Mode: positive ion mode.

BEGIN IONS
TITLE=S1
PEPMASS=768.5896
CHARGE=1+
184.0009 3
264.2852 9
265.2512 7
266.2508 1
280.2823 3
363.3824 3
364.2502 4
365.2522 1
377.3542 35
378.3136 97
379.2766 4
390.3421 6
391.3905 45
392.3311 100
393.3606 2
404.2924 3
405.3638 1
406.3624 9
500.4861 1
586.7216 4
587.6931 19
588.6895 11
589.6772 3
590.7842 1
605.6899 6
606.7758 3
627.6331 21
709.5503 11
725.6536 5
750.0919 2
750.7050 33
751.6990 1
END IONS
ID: Composition C44H83NO7P+; not identified further. A better scan would help confirm this. Estimated probability 0.96. Eluted at 3739 s.
Peaks: 265.2512 = C18H33O+ | 391.3905 = C27H51O+ | 392.3311 = C28H42N+ | 627.6331 = C43H81NO+• | 709.5503 = C42H78O6P+

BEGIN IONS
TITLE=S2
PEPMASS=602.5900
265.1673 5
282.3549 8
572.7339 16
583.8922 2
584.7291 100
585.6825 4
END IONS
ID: Composition C40H76NO2+; not identified further. A better scan would help confirm this. Some main peaks are unassigned, so the spectrum may be mixed. Eluted at 3741 s.

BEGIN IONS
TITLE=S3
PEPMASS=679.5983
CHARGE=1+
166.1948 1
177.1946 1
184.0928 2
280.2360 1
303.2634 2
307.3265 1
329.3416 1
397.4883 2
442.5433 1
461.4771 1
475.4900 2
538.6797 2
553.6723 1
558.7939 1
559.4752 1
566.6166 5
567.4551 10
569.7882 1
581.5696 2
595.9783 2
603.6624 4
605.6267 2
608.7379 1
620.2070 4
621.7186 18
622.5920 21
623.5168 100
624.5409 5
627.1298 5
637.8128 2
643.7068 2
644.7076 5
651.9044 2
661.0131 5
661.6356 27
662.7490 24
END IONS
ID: Best ion formula, uncertain: C41H79N2O5+. This ion alone may not settle the call. Some main peaks are unassigned, so the spectrum may be mixed. Eluted at 3744 s.

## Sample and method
Organism: Homo sapiens
MS platform: LTQ Orbitrap Velos
Extract: MPLEx chloroform/methanol, lipid phase
Method: lipidomics, positive mode, LC-MS/MS, LTQ Orbitrap Velos
Time: 0 h
Treatment: icMERS-CoV infection
Material: primary human airway epithelial cells
Project: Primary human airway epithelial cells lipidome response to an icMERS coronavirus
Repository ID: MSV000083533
